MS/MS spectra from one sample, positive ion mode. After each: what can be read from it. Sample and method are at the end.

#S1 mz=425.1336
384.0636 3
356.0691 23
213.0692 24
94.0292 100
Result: Small ions: 94.0292 C5H4NO+. Ranked ion formulas (unconfirmed): C22H21N2O7+ (86% of fragment height). Observed at 243 s.

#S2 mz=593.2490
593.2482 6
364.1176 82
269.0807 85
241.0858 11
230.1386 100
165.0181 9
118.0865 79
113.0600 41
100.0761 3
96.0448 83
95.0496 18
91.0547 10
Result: Small ions: 118.0865 C5H12NO2+, 113.0600 C6H9O2+, 96.0448 C5H6NO+, 95.0496 C6H7O+, 91.0547 C7H7+. Ranked ion formulas (unconfirmed): C32H37N2O9+ (100% of fragment height). Observed at 243 s.

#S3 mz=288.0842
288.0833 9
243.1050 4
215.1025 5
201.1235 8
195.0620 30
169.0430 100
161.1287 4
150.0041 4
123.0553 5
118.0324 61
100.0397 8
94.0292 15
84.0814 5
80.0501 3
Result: Best ion formula, uncertain: C13H15NNaO5+. Another ion of the same compound would help confirm this. Much of the strong signal is not assigned to this ion. Observed at 244 s.

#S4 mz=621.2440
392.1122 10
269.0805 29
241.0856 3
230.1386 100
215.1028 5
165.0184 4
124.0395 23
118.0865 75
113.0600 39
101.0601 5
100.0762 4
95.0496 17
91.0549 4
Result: Small ions: 118.0865 C5H12NO2+, 113.0600 C6H9O2+, 95.0496 C6H7O+. Observed at 244 s.

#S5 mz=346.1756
301.0166 6
269.1282 4 C16H17N2O2+ (C2H7NO2 lost)
234.0918 3
222.0913 40 C15H12NO+
210.0913 28 C14H12NO+
194.0811 8 C10H12NO3+
182.0812 18 C9H12NO3+
153.0547 10 C8H9O3+
152.0706 14 C8H10NO2+
151.0120 9
123.0443 100 C7H7O2+
118.0326 3
98.9847 5
90.9772 3
Result: Ion C18H24N3O4+, likely [M+H]+ of C18H23N3O4; structure open. Observed at 245 s.

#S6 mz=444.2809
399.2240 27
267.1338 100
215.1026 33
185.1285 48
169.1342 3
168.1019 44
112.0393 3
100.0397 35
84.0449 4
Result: Neutral losses: C2H7N to 399.2240. Small ions: 100.0397 C4H6NO2+. Observed at 249 s.

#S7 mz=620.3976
415.2184 13 C18H31N4O7+
361.2442 21 C16H33N4O5+
243.1336 4 C11H19N2O4+
215.1026 100 C9H15N2O4+
201.1233 23 C9H17N2O3+
161.1285 7 C7H17N2O2+
112.0396 5 C5H6NO2+
100.0398 16 C4H6NO2+
84.0814 5 C5H10N+
84.0449 6 C4H6NO+
80.0500 3
Result: [M+NH4]+ of C27H50N6O9; a weak lead is CC(=O)NCCCCCN(O)C(=O)CCC(=O)NCCCCCN(O)C(=O)CCC(=O)NCCCCCN(O)C(C)=O or something close to it. Observed at 249 s.
Structure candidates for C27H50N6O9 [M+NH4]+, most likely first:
- CC(=O)NCCCCCN(O)C(=O)CCC(=O)NCCCCCN(O)C(=O)CCC(=O)NCCCCCN(O)C(C)=O (0.38)
- other (0.62)

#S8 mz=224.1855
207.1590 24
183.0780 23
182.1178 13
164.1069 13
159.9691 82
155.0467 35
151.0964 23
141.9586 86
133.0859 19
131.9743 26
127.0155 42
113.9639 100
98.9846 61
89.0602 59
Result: Ion formula C10H26NO4+; adduct and structure open. Much of the strong signal is not assigned to this ion. Observed at 249 s.

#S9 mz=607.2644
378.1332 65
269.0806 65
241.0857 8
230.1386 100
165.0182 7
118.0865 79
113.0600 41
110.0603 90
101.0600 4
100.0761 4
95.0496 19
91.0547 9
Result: Small ions: 118.0865 C5H12NO2+, 113.0600 C6H9O2+, 110.0603 C6H8NO+, 95.0496 C6H7O+, 91.0547 C7H7+. Observed at 250 s.

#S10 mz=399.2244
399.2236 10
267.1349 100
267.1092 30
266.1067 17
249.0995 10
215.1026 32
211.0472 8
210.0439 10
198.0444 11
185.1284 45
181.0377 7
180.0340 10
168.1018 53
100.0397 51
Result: Small ions: 100.0397 C4H6NO2+. Observed at 251 s.

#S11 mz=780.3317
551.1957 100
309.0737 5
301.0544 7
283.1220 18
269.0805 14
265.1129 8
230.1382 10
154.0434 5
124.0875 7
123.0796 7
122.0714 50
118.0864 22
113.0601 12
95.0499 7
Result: Small ions: 118.0864 C5H12NO2+, 113.0601 C6H9O2+, 95.0499 C6H7O+. Observed at 251 s.

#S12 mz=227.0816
227.0813 30 C13H11N2O2+ precursor
213.0657 100 C12H9N2O2+ (CH2 lost)
185.0709 74 C11H9N2O+ (C2H2O lost)
90.9771 3
86.0969 5
86.0606 7
Result: [M+H]+ of C13H10N2O2; best candidate, uncertain: methyl 9H-pyrido[3,4-b]indole-3-carboxylate, COC(=O)c1cc2c(cn1)[nH]c1ccccc12. Observed at 251 s.
Structure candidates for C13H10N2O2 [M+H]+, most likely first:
- methyl 9H-pyrido[3,4-b]indole-3-carboxylate, COC(=O)c1cc2c(cn1)[nH]c1ccccc12 (0.63)
- COC(=O)c1nccc2c1[nH]c1ccccc12 (0.12)
- other (0.25)

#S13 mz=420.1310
420.1310 100 C16H23N5NaO5S+ precursor
405.1077 53 C15H20N5NaO5S+•
288.0890 13 C11H15N5NaOS+
273.0652 6
215.1023 9 C9H15N2O4+
161.1284 12 C7H17N2O2+
150.0264 3
149.0233 9 C8H5O3+
100.0399 2 C4H6NO2+
85.1018 4 C6H13+
84.0812 2
Result: Ion C16H23N5NaO5S+, likely [M+Na]+ of C16H23N5O5S; structure open. Another ion of the same compound would help confirm this. Observed at 252 s.

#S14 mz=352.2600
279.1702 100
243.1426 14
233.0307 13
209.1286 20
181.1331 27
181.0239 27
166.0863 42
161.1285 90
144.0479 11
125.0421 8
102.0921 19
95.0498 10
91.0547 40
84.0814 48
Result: Ranked ion formulas (unconfirmed): C19H34N3O3+ (71% of fragment height). The first would be C19H33N3O3 as [M+H]+. Under C19H34N3O3+: fragment formulas: 279.1702 C15H23N2O3+, 209.1286 C11H17N2O2+, 181.1331 C10H17N2O+, 166.0863 C9H12NO2+, 161.1285 C7H17N2O2+, 102.0921 C5H12NO+, 95.0498 C6H7O+, 91.0547 C7H7+, 84.0814 C5H10N+. Observed at 255 s.

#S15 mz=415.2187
283.1285 6 C13H19N2O5+
215.1025 100 C9H15N2O4+
201.1233 9 C9H17N2O3+
112.0396 10 C5H6NO2+
100.0397 27 C4H6NO2+
97.0764 4
84.0449 11 C4H6NO+
80.0500 6 C5H6N+
Result: Ion C18H31N4O7+, likely [M+H]+ of C18H30N4O7; structure open. Observed at 255 s.

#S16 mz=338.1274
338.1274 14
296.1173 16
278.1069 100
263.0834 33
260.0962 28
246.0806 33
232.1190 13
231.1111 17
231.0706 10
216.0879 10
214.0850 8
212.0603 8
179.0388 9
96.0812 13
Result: Neutral losses: C2H2O to 296.1173, C2H4O2 to 278.1069. Small ions: 96.0812 C6H10N+. Observed at 256 s.

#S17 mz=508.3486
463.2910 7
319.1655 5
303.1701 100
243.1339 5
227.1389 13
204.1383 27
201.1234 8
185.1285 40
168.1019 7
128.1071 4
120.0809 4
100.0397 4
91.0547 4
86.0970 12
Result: Small ions: 86.0970 C5H12N+. Observed at 258 s.

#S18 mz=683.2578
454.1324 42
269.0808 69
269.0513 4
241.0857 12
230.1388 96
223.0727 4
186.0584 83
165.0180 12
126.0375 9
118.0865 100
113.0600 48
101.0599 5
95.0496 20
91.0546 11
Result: Small ions: 118.0865 C5H12NO2+, 113.0600 C6H9O2+, 101.0599 C5H9O2+, 95.0496 C6H7O+, 91.0546 C7H7+. Observed at 259 s.

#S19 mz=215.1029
187.1227 8
187.0861 10
161.1324 6
160.0807 5
139.0866 42 C7H11N2O+ (C2H4O3 lost)
121.0762 16 C7H9N2+ (C2H6O4 lost)
112.0397 9 C5H6NO2+
100.0397 44 C4H6NO2+
97.0765 5 C5H9N2+
96.0337 5
95.0326 5
94.0293 100 C5H4NO+
84.0450 16 C4H6NO+
80.0501 11 C5H6N+
Result: Best ion formula, uncertain: C9H15N2O4+. Observed at 259 s.

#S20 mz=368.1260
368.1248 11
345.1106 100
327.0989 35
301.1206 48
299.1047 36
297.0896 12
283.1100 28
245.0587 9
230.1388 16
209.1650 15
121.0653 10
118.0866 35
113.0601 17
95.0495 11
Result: Small ions: 121.0653 C8H9O+, 118.0866 C5H12NO2+, 113.0601 C6H9O2+, 95.0495 C6H7O+. Observed at 262 s.

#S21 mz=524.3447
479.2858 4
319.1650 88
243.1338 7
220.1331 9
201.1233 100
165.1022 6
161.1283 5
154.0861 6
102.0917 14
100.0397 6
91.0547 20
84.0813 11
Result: Small ions: 102.0917 C5H12NO+, 100.0397 C4H6NO2+, 91.0547 C7H7+, 84.0813 C5H10N+. Often a marker: 91.0547 (benzyl or tropylium); isomers are possible. Observed at 265 s.

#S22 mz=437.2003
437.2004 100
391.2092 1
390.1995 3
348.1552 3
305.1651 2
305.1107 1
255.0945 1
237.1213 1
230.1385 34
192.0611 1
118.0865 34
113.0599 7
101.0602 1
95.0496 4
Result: Small ions: 118.0865 C5H12NO2+, 113.0599 C6H9O2+, 95.0496 C6H7O+. Observed at 266 s.

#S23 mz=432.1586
368.1604 11 C20H22N3O4+ (CH4OS lost)
325.1181 72 C18H17N2O4+
307.1072 40 C18H15N2O3+
265.0967 20 C16H13N2O2+
255.0786 7 C11H15N2O3S+
247.0864 100 C16H11N2O+
219.0919 15 C15H11N2+
172.0755 86 C11H10NO+
163.0865 9 C9H11N2O+
148.0393 10 C8H6NO2+
144.0810 8 C10H10N+
137.0710 8 C7H9N2O+
130.0650 8 C9H8N+
120.0445 7 C7H6NO+
Result: Best ion formula, uncertain: C21H26N3O5S+. Observed at 266 s.

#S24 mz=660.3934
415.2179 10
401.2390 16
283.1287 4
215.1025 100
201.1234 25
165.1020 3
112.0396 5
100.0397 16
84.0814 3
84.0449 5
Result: Small ions: 100.0397 C4H6NO2+, 84.0449 C4H6NO+. Observed at 267 s.

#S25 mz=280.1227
280.1224 27 C12H18N5OS+ precursor
262.1119 17 C12H16N5S+ (H2O lost)
245.0853 5 C12H13N4S+ (H2O + NH3 lost)
224.0598 5 C8H10N5OS+ (C4H8 lost)
219.1742 4
212.0598 5 C7H10N5OS+ (C5H8 lost)
196.0650 100 C7H10N5S+ (C5H8O lost)
194.0495 9 C7H8N5S+ (C5H10O lost)
165.0228 4 C6H5N4S+
Result: Best ion formula, uncertain: C12H18N5OS+. Observed at 268 s.
Structure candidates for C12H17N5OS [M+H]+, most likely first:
- CSc1nc(N(C)CC=C(C)CO)c2[nH]cnc2n1 (in silico) (0.17)
- other (0.83)

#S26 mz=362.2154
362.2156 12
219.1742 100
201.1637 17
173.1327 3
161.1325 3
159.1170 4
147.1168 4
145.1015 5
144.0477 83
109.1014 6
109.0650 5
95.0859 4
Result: Ranked ion formulas (unconfirmed): C21H32NO2S+ (97% of fragment height). The first would be C21H31NO2S as [M+H]+. Under C21H32NO2S+: fragment formulas: 219.1742 C15H23O+, 201.1637 C15H21+, 159.1170 C12H15+, 145.1015 C11H13+, 144.0477 C6H10NOS+, 109.1014 C8H13+, 109.0650 C7H9O+. Observed at 270 s.

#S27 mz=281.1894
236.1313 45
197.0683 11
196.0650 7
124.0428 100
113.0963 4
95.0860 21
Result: Neutral losses: C2H7N to 236.1313. Ranked ion formulas (unconfirmed): C12H29N2O3S+ (75% of fragment height). The first would be C12H28N2O3S as [M+H]+. Under C12H29N2O3S+: peaks explained: 236.1313 C10H22NO3S+, 124.0428 C3H10NO2S+, 95.0860 C7H11+. Observed at 270 s.

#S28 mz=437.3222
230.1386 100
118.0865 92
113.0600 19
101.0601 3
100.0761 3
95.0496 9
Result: Small ions: 118.0865 C5H12NO2+, 113.0600 C6H9O2+, 95.0496 C6H7O+. Ranked ion formulas (unconfirmed): C21H45N2O7+ (100% of fragment height). Observed at 270 s.

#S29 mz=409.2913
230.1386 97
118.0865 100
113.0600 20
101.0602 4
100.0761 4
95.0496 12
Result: Small ions: 118.0865 C5H12NO2+, 113.0600 C6H9O2+, 95.0496 C6H7O+. Observed at 271 s.

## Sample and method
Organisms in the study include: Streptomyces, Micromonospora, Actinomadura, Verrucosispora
Acquired on: Q Exactive
Sample metadata: strain: PTE-028; method: Q Exactive, C18, positive mode; material: bacterial culture crude extract; extract: ethyl acetate; time: 7 days; medium: medium A1
Project: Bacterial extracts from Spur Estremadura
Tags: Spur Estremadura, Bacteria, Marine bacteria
